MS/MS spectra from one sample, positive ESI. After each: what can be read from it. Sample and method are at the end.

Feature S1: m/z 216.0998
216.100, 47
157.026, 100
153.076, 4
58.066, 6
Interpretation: Tentative composition C11H15NNaO2+. Confidence 0.68. RT = 1.6 min.
Peak assignments: 216.100: C11H15NNaO2+ (precursor); 157.026: C8H6NaO2+ loss of C3H9N; 58.066: C3H8N+

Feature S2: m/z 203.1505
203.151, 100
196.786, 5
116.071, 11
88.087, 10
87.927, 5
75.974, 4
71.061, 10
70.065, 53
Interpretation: [M+H]+ of C8H18N4O2, probably Symmetric dimethylarginine, CN=C(NC)NCCCC(N)C(=O)O. Class: Carboxylic acids and derivatives. Confidence 0.90. RT = 1.4 min.
Peak assignments: 203.151: C8H19N4O2+ (precursor); 116.071: C5H10NO2+ (piece *CCCC(N)C(=O)O); 88.087: C3H10N3+; 71.061: C3H7N2+; 70.065: C4H8N+
Candidates for C8H18N4O2 [M+H]+, with the chance of each: Symmetric dimethylarginine, CN=C(NC)NCCCC(N)C(=O)O: 0.90; none of these: 0.10

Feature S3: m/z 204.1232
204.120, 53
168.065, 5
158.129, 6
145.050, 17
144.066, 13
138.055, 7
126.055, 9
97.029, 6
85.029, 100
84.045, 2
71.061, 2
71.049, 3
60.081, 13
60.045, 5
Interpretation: Precursor loses C3H9N to 145.050. Formula candidates: C9H18NO4+ 0.82. Assuming C9H18NO4+: assigned ions: 145.050 C6H9O4+, 144.066 C6H10NO3+, 138.055 C7H8NO2+, 126.055 C6H8NO2+, 97.029 C5H5O2+, 85.029 C4H5O2+, 60.081 C3H10N+, 60.045 C2H6NO+. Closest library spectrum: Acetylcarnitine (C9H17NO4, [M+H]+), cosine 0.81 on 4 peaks; too weak to name it. RT = 1.5 min

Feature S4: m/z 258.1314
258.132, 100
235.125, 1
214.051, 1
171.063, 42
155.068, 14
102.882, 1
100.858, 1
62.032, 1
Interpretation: Ion formula C10H21NNaO5+; adduct and structure open. This scan alone may not settle the call. Confidence 0.91. RT = 1.6 min.
Peak assignments: 258.132: C10H21NNaO5+ (precursor); 171.063: C6H12NaO4+ loss of C4H9NO; 155.068: C6H12NaO3+

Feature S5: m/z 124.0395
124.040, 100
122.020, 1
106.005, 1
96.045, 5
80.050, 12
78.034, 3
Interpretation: [M+H]+ of C6H5NO2; a weak lead is nicotinic acid, O=C(O)c1cccnc1 or something close to it. Class: Pyridines and derivatives. Confidence 0.63. RT = 2.2 min.
Peak assignments: 124.040: C6H6NO2+ (precursor); 96.045: C5H6NO+ loss of CO; 80.050: C5H6N+ loss of CO2; 78.034: C5H4N+ loss of CH2O2
Candidates for C6H5NO2 [M+H]+, with the chance of each: nicotinic acid, O=C(O)c1cccnc1: 0.48; Isonicotinic acid, O=C(O)c1ccncc1: 0.13; none of these: 0.39

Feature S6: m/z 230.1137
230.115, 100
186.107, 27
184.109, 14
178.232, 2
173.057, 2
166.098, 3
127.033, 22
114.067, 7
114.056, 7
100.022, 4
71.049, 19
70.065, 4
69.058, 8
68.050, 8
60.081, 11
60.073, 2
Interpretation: Tentative composition C9H16N3O4+. This ion alone may not settle the call. Confidence 0.60. RT = 1.5 min.
Peak assignments: 230.115: C9H16N3O4+ (precursor); 184.109: C8H14N3O2+ loss of CH2O2; 166.098: C8H12N3O+ loss of CH2O2 + H2O; 114.067: C4H8N3O+; 114.056: C5H8NO2+; 71.049: C4H7O+; 70.065: C4H8N+; 68.050: C4H6N+; 60.081: C3H10N+

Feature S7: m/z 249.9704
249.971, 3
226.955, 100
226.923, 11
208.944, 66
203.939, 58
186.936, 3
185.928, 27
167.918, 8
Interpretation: Reads as inorganic or metal-containing ion. Confidence 0.80. RT = 0.5 min

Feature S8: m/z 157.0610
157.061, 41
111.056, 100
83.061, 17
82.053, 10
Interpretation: [M+H]+ of C6H8N2O3, probably O=C(O)C(O)Cc1c[nH]cn1. Class: Azoles. Confidence 0.81. RT = 1.4 min.
Peak assignments: 157.061: C6H9N2O3+ (precursor); 111.056: C5H7N2O+ loss of CH2O2; 83.061: C4H7N2+ (piece *Cc1c[nH]cn1)
Candidates for C6H8N2O3 [M+H]+, with the chance of each: O=C(O)C(O)Cc1c[nH]cn1: 0.81; none of these: 0.19

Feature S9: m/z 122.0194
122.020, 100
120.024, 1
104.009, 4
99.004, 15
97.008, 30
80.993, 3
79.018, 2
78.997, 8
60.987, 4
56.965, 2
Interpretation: Precursor loses H2O to 104.009. RT = 1.6 min

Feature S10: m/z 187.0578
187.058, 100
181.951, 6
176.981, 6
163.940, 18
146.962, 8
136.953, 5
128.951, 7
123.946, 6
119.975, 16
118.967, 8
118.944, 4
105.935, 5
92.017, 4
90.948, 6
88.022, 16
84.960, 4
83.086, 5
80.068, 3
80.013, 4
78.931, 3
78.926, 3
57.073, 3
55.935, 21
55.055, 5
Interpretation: Reads as inorganic or metal-containing ion. Confidence 0.80. RT = 2.3 min

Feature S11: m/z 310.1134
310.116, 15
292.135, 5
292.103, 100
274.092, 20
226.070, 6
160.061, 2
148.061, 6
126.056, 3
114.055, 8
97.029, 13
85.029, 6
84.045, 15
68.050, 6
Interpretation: C11H20NO9+; most likely C11H19NO9 as [M+H]+. No structure assigned. Confidence 0.82. RT = 1.4 min.
Peak assignments: 310.116: C11H20NO9+ (precursor); 292.103: C11H18NO8+ loss of H2O; 274.092: C11H16NO7+ loss of 2 H2O; 148.061: C5H10NO4+; 114.055: C5H8NO2+; 97.029: C5H5O2+; 85.029: C4H5O2+; 84.045: C4H6NO+; 68.050: C4H6N+
Candidates for C11H19NO9 [M+H]+, with the chance of each: N-acetylneuraminate, CC(=O)NC1C(O)CC(O)(C(=O)O)OC1C(O)C(O)CO: 0.26; O=CCNC1C(O)CC(O)(C(=O)O)OC1C(O)C(O)CO: 0.06; NC(CCC(=O)O)C(=O)OCC(O)C(O)C(O)C(O)C=O: 0.05; 9-O-acetylneuraminic acid, CC(=O)OCC(O)C(O)C1OC(O)(C(=O)O)CC(O)C1N: 0.05; NC(CCC(=O)OC(C=O)C(O)C(O)C(O)CO)C(=O)O: 0.03; none of these: 0.55

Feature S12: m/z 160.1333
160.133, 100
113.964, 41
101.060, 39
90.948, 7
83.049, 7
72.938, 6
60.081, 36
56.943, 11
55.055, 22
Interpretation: Ion formula C8H18NO2+; adduct and structure open. Confidence 1.00. RT = 1.5 min.
Peak assignments: 160.133: C8H18NO2+ (precursor); 101.060: C5H9O2+ loss of C3H9N; 83.049: C5H7O+ loss of C3H11NO; 60.081: C3H10N+; 55.055: C4H7+

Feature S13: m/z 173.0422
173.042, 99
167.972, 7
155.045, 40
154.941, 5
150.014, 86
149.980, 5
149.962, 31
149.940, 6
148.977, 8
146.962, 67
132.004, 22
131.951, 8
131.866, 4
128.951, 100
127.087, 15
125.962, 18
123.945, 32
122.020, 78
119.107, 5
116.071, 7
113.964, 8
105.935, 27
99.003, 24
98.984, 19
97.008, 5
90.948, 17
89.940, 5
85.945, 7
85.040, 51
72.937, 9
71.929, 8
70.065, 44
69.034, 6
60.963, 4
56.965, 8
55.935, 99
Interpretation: No annotation. RT = 1.5 min

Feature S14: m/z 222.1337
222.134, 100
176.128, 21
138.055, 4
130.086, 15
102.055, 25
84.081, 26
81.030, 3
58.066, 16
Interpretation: C9H20NO5+; most likely C9H19NO5 as [M+H]+. No structure assigned. Confidence 0.78. RT = 1.5 min.
Peak assignments: 222.134: C9H20NO5+ (precursor); 176.128: C8H18NO3+ loss of CH2O2; 138.055: C7H8NO2+ loss of C2H12O3; 130.086: C6H12NO2+ loss of C3H8O3; 102.055: C4H8NO2+; 84.081: C5H10N+; 58.066: C3H8N+

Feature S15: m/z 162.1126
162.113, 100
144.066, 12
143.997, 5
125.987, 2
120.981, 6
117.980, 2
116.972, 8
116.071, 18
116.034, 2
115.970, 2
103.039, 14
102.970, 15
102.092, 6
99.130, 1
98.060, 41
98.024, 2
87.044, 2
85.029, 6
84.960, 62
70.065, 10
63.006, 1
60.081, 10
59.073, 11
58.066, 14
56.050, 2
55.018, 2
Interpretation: Ion formula C7H16NO3+; adduct and structure open. This scan alone may not settle the call. Confidence 0.98. RT = 1.4 min.
Peak assignments: 162.113: C7H16NO3+ (precursor); 116.071: C5H10NO2+ loss of C2H6O; 103.039: C4H7O3+ loss of C3H9N; 102.092: C5H12NO+ loss of C2H4O2; 98.060: C5H8NO+ loss of C2H8O2; 85.029: C4H5O2+ loss of C3H11NO; 70.065: C4H8N+ loss of C3H8O3; 60.081: C3H10N+; 58.066: C3H8N+
Candidates, with the chance of each: (2-hydroxy-3-methoxy-3-oxopropyl)-trimethylazanium, COC(=O)C(O)C[N+](C)(C)C as [M]+: 0.07; C[N+](C)(C)CC(=O)OCCO as [M]+ (in silico): 0.06; homoserine betaine, C[N+](C)(C)C(CCO)C(=O)[O-] as [M+H]+: 0.04; none of these: 0.83

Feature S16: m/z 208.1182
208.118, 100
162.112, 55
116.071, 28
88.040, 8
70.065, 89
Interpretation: C8H18NO5+; most likely C8H17NO5 as [M+H]+. No structure assigned. Confidence 0.88. RT = 1.5 min.
Peak assignments: 208.118: C8H18NO5+ (precursor); 162.112: C7H16NO3+ loss of CH2O2; 116.071: C5H10NO2+ loss of C3H8O3; 88.040: C3H6NO2+; 70.065: C4H8N+

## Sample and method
Species: Camellia sinensis
Acquired on: Thermo Q-Exactive Focus
Study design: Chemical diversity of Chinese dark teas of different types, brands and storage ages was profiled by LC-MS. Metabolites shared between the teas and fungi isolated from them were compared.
Run details: material: dark tea leaves
Title: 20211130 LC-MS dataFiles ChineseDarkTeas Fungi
Tags: Chinese dark teas, fungi
MassIVE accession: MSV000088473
